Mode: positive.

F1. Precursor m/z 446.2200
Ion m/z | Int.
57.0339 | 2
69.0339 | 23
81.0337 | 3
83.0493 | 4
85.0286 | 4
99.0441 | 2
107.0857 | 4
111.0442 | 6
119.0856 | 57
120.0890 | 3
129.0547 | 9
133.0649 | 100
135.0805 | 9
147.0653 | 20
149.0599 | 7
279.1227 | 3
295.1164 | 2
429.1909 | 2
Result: Ranked ion formulas (unconfirmed): C21H36NO7S+ 0.88. Under C21H36NO7S+: fragments: 149.0599 C9H9O2+, 147.0653 C6H11O4+, 135.0805 C9H11O+, 133.0649 C9H9O+, 129.0547 C6H9O3+, 119.0856 C9H11+, 111.0442 C6H7O2+, 107.0857 C8H11+, 85.0286 C4H5O2+, 83.0493 C5H7O+, 69.0339 C4H5O+. RT = 3.5 min

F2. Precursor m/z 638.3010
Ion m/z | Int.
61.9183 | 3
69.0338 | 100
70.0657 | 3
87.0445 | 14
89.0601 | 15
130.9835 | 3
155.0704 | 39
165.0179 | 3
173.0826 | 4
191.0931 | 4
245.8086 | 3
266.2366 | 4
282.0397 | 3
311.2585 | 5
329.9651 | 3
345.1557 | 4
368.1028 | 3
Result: [M+NH4]+ of C28H44O15, probably CC(O)CC(=O)OC(C)CC(=O)OC(C)CC(=O)OC(C)CC(=O)OC(C)CC(=O)OC(C)CC(=O)OC(C)CC(=O)O. RT = 3.5 min.
Fragment ions: 69.0338 C4H5O+; 87.0445 C4H7O2+; 89.0601 C4H9O2+; 155.0704 C8H11O3+; 311.2585 C19H35O3+
Structure candidates for C28H44O15 [M+NH4]+, most likely first: CC(O)CC(=O)OC(C)CC(=O)OC(C)CC(=O)OC(C)CC(=O)OC(C)CC(=O)OC(C)CC(=O)OC(C)CC(=O)O, p=0.75; something else, p=0.25

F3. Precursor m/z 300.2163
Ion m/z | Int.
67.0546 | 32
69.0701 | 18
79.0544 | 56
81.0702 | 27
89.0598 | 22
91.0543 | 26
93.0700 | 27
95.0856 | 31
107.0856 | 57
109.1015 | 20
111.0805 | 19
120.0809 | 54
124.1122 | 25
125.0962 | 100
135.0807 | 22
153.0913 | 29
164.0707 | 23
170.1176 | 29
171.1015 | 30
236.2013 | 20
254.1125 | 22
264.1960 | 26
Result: Ion formula probably C16H30NO4+. A better scan would help confirm this. RT = 3.5 min.
Fragment ions: 67.0546 C5H7+; 69.0701 C5H9+; 79.0544 C6H7+; 81.0702 C6H9+; 91.0543 C7H7+; 93.0700 C7H9+; 95.0856 C7H11+; 107.0856 C8H11+ loss of C8H19NO4; 109.1015 C8H13+ loss of C8H17NO4; 111.0805 C7H11O+ loss of C9H19NO3; 120.0809 C8H10N+ loss of C8H20O4; 124.1122 C8H14N+ loss of C8H16O4; 125.0962 C8H13O+ loss of C8H17NO3; 135.0807 C9H11O+ loss of C7H19NO3; 153.0913 C9H13O2+ loss of C7H17NO2; 164.0707 C9H10NO2+ loss of C7H20O2; 170.1176 C9H16NO2+ loss of C7H14O2; 171.1015 C9H15O3+ loss of C7H15NO; 236.2013 C15H26NO+ loss of CH2O2 + H2O; 264.1960 C16H26NO2+ loss of 2 H2O
Structure candidates for C16H29NO4 [M+H]+, most likely first: CC(C)OC(=O)CCC(=O)OC1CC(C)(C)NC(C)(C)C1, p=0.21; something else, p=0.79

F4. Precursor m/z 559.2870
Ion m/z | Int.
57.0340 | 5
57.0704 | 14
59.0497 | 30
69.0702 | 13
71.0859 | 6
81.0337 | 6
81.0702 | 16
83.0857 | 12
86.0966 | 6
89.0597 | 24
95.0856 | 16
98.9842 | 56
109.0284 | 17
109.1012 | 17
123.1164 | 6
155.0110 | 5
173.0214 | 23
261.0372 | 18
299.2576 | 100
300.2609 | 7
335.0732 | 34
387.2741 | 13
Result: A weak lead: LPI 15:0, C24H47O12P, [M+H]+. RT = 3.5 min.
Fragment ions: 57.0340 C3H5O+; 57.0704 C4H9+; 59.0497 C3H7O+; 69.0702 C5H9+; 71.0859 C5H11+; 81.0337 C5H5O+; 81.0702 C6H9+; 83.0857 C6H11+; 89.0597 C4H9O2+; 95.0856 C7H11+; 98.9842 H4O4P+; 109.0284 C6H5O2+; 109.1012 C8H13+; 123.1164 C9H15+; 155.0110 C3H8O5P+; 173.0214 C3H10O6P+; 261.0372 C6H14O9P+; 299.2576 C18H35O3+; 335.0732 C9H20O11P+; 387.2741 C21H39O6+ loss of C3H9O6P

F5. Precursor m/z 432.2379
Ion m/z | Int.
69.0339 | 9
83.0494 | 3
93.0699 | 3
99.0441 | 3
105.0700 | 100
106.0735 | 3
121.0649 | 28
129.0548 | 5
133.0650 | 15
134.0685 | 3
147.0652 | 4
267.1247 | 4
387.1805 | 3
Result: Ion formula probably C24H34NO6+. RT = 3.6 min.
Fragment ions: 69.0339 C4H5O+; 105.0700 C8H9+; 121.0649 C8H9O+; 129.0548 C6H9O3+; 133.0650 C9H9O+

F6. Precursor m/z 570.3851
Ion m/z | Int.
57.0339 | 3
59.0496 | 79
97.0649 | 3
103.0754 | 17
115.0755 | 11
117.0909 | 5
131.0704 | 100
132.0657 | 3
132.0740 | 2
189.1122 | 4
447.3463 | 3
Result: Ion formula probably C27H56NO11+. RT = 3.6 min.
Fragment ions: 59.0496 C3H7O+; 103.0754 C5H11O2+; 115.0755 C6H11O2+; 117.0909 C6H13O2+; 131.0704 C6H11O3+; 189.1122 C9H17O4+

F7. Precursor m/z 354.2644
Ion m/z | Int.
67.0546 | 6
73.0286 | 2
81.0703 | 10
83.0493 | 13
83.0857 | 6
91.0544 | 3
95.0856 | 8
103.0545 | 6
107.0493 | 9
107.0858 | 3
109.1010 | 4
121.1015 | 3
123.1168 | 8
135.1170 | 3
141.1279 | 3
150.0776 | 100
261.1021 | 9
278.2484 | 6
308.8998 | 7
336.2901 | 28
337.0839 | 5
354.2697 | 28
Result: Composition C20H36NO4+; not identified further. A better scan would help confirm this. Some main peaks are unassigned, so the spectrum may be mixed. RT = 3.6 min

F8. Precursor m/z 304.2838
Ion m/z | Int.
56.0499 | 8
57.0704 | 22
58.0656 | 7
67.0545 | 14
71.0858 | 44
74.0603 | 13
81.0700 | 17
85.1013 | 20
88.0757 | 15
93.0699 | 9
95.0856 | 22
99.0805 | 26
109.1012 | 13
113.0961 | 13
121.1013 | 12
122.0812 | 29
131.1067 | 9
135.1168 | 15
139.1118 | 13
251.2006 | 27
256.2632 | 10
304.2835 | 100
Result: Likely formula C17H37NO3 ([M+H]+, ion C17H38NO3+). Class: Organonitrogen compounds. A better scan would help confirm this. RT = 3.6 min.
Fragment ions: 56.0499 C3H6N+; 57.0704 C4H9+; 58.0656 C3H8N+; 67.0545 C5H7+; 71.0858 C5H11+; 74.0603 C3H8NO+; 81.0700 C6H9+; 85.1013 C6H13+; 88.0757 C4H10NO+; 93.0699 C7H9+; 95.0856 C7H11+; 99.0805 C6H11O+; 109.1012 C8H13+ loss of C9H25NO3; 113.0961 C7H13O+ loss of C10H25NO2; 121.1013 C9H13+ loss of C8H25NO3; 122.0812 C4H12NO3+ loss of C13H26; 131.1067 C7H15O2+ loss of C10H23NO; 135.1168 C10H15+ loss of C7H23NO3; 139.1118 C9H15O+ loss of C8H23NO2; 256.2632 C16H34NO+ loss of CH4O2; 304.2835 precursor
Structure candidates for C17H37NO3 [M+H]+, most likely first: N,N-bis(2-hydroxyethyl)tridecan-1-amine oxide, CCCCCCCCCCCCC[N+]([O-])(CCO)CCO, p=0.40; something else, p=0.60

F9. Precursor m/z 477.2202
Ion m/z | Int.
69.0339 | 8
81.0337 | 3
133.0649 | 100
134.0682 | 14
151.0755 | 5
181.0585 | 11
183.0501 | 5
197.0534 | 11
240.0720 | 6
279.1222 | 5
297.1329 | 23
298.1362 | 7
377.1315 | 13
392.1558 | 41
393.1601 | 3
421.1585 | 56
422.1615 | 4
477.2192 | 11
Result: Mass differences fit C4H8 to 421.1585. By mass alone: 69.0339 C4H5O+. RT = 3.6 min

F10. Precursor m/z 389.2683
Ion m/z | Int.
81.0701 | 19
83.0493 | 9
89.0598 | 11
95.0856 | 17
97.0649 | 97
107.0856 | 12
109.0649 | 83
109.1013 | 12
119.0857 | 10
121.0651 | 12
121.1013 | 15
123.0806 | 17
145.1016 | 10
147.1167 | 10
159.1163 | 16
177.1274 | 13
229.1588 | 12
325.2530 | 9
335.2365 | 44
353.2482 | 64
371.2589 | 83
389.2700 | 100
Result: [M+H]+ of C24H36O4; a weak lead is 12beta-Hydroxy-3-oxochol-4-en-24-oic Acid, CC(CCC(=O)O)C1CCC2C3CCC4=CC(=O)CCC4(C)C3CC(O)C12C or something close to it. RT = 3.6 min.
Fragment ions: 81.0701 C6H9+; 83.0493 C5H7O+; 95.0856 C7H11+; 97.0649 C6H9O+; 107.0856 C8H11+; 109.0649 C7H9O+; 109.1013 C8H13+; 119.0857 C9H11+; 121.0651 C8H9O+; 121.1013 C9H13+; 123.0806 C8H11O+; 145.1016 C11H13+; 147.1167 C11H15+; 159.1163 C12H15+; 177.1274 C12H17O+; 229.1588 C16H21O+ loss of C8H16O3; 325.2530 C23H33O+ loss of CH2O2 + H2O; 335.2365 C24H31O+ loss of 3 H2O; 353.2482 C24H33O2+ loss of 2 H2O; 371.2589 C24H35O3+ loss of H2O; 389.2700 precursor
Structure candidates for C24H36O4 [M+H]+, most likely first: 12beta-Hydroxy-3-oxochol-4-en-24-oic Acid, CC(CCC(=O)O)C1CCC2C3CCC4=CC(=O)CCC4(C)C3CC(O)C12C, p=0.34; 7alpha-hydroxy-3-oxochol-4-en-24-oate, CC(CCC(=O)O)C1CCC2C3C(O)CC4=CC(=O)CCC4(C)C3CCC12C, p=0.09; CC(CCC(=O)O)C1CCC2C3CCC4=CC(=O)CCC4(C)C3(O)CCC12C, p=0.06; 6beta-Hydroxy-3-oxochol-4-en-24-oic Acid, CC(CCC(=O)O)C1CCC2C3CC(O)C4=CC(=O)CCC4(C)C3CCC12C, p=0.06; something else, p=0.45

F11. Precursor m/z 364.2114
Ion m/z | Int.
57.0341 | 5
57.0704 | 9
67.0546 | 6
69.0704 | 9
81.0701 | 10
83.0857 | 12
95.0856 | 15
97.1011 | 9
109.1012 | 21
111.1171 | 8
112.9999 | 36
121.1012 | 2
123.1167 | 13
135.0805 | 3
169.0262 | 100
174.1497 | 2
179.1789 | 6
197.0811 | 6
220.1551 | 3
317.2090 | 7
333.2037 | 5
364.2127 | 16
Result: Ion formula probably C20H30NO5+. A better scan would help confirm this. Some main peaks are unassigned, so the spectrum may be mixed. RT = 3.6 min

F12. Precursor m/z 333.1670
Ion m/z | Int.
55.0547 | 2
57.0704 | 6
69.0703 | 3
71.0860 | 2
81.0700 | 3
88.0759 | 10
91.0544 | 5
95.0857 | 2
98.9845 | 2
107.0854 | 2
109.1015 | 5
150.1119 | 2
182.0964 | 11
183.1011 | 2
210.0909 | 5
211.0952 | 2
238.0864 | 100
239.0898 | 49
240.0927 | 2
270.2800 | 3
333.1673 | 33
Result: Ion formula probably C17H26NaO5+. A better scan would help confirm this. RT = 3.7 min

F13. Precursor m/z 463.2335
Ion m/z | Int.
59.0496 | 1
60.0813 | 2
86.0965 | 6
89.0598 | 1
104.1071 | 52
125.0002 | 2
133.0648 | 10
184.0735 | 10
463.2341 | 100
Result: Ranked ion formulas (unconfirmed): C26H31N4O4+ 0.32. By mass alone: 104.1071 C5H14NO+, 86.0965 C5H12N+. RT = 3.7 min

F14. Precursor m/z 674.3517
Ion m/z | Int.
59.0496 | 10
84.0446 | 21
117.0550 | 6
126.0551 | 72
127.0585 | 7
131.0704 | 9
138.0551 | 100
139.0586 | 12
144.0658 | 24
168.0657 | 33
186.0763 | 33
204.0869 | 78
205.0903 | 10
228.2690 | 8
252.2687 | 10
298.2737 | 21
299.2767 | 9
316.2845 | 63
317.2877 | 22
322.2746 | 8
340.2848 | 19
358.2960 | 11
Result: By mass alone: 168.0657 C8H10NO3+, 144.0658 C6H10NO3+, 138.0551 C7H8NO2+, 131.0704 C6H11O3+, 126.0551 C6H8NO2+, 117.0550 C5H9O3+, 84.0446 C4H6NO+, 59.0496 C3H7O+. RT = 3.7 min

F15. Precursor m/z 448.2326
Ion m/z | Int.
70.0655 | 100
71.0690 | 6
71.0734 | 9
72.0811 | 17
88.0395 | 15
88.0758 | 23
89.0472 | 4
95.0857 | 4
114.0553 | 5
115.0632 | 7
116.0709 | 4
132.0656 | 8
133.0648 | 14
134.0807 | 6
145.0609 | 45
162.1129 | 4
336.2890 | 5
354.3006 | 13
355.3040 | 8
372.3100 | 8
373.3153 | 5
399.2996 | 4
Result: Composition C24H34NO7+; not identified further. A better scan would help confirm this. RT = 3.7 min.
Fragment ions: 133.0648 C9H9O+

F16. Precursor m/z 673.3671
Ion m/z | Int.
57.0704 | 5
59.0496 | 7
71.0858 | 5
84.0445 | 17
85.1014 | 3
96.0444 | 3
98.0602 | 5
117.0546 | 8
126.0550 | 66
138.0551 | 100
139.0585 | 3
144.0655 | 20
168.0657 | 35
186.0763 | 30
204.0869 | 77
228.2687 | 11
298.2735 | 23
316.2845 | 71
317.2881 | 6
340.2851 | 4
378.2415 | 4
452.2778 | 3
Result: By mass alone: 144.0655 C6H10NO3+, 138.0551 C7H8NO2+, 126.0550 C6H8NO2+, 117.0546 C5H9O3+, 84.0445 C4H6NO+, 59.0496 C3H7O+. RT = 3.7 min

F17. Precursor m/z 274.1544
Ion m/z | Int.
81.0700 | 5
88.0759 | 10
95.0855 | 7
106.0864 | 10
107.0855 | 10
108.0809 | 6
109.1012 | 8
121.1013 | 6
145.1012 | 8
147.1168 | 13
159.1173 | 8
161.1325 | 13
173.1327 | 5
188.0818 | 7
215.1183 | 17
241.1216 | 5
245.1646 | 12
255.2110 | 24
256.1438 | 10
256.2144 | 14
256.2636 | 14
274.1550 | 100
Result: Mass differences fit H2O to 256.1438. By mass alone: 173.1327 C13H17+, 161.1325 C12H17+, 159.1173 C12H15+, 147.1168 C11H15+, 145.1012 C11H13+, 121.1013 C9H13+, 109.1012 C8H13+, 108.0809 C7H10N+, 107.0855 C8H11+, 106.0864 C4H12NO2+, 95.0855 C7H11+, 88.0759 C4H10NO+, 81.0700 C6H9+. RT = 3.7 min

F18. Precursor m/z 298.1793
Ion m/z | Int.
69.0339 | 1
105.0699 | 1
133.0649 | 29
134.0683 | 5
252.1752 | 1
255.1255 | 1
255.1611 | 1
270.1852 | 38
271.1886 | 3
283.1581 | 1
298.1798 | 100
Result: Ion formula probably C19H24NO2+. A better scan would help confirm this. RT = 3.7 min.
Fragment ions: 133.0649 C9H9O+ loss of C10H15NO; 270.1852 C18H24NO+ loss of CO; 298.1798 precursor

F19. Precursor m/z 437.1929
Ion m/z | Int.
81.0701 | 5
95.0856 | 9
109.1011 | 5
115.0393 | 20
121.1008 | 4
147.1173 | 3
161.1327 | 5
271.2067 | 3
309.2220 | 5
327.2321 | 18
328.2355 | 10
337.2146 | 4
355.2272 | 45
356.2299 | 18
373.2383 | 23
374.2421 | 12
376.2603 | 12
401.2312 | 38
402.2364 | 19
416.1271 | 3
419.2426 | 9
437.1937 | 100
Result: Ion formula probably C24H30NaO6+. A better scan would help confirm this. Some main peaks are unassigned, so the spectrum may be mixed. RT = 3.7 min

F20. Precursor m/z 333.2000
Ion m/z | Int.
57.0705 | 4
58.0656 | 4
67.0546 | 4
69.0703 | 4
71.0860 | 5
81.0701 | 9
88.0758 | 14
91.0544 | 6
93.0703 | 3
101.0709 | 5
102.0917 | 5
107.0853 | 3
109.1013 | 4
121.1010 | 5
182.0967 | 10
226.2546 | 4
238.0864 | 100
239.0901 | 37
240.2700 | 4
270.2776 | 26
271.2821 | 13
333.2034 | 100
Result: By mass alone: 121.1010 C9H13+, 102.0917 C5H12NO+, 91.0544 C7H7+, 88.0758 C4H10NO+, 81.0701 C6H9+, 71.0860 C5H11+. RT = 3.7 min

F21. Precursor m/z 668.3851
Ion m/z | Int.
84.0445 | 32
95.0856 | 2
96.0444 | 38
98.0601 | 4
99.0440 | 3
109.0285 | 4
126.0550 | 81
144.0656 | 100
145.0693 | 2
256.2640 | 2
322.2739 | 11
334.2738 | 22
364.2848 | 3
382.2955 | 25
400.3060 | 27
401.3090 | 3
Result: Ion formula probably C31H58NO14+. RT = 3.8 min.
Fragment ions: 84.0445 C4H6NO+; 96.0444 C5H6NO+; 98.0601 C5H8NO+; 126.0550 C6H8NO2+; 144.0656 C6H10NO3+; 322.2739 C20H36NO2+; 334.2738 C21H36NO2+; 382.2955 C22H40NO4+; 400.3060 C22H42NO5+

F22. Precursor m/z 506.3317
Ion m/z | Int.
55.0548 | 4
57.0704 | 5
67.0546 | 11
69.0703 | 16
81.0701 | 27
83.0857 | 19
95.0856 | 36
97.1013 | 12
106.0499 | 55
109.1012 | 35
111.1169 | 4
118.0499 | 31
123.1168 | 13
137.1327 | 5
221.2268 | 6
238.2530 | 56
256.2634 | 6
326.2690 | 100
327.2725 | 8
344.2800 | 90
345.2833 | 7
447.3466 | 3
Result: Ion formula probably C25H48NO9+. RT = 3.8 min.
Fragment ions: 55.0548 C4H7+; 57.0704 C4H9+; 67.0546 C5H7+; 69.0703 C5H9+; 81.0701 C6H9+; 83.0857 C6H11+; 95.0856 C7H11+; 97.1013 C7H13+; 106.0499 C3H8NO3+; 109.1012 C8H13+; 111.1169 C8H15+; 118.0499 C4H8NO3+; 123.1168 C9H15+; 137.1327 C10H17+; 221.2268 C16H29+; 238.2530 C16H32N+; 256.2634 C16H34NO+; 326.2690 C19H36NO3+ loss of C6H12O6; 344.2800 C19H38NO4+ loss of C6H10O5

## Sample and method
Source given for the study: environmental samples
Instrument: Q Exactive
Preparation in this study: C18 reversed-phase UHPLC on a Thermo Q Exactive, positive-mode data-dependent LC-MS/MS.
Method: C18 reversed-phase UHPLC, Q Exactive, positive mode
Project: EMP 500 Metabolomics
Tags: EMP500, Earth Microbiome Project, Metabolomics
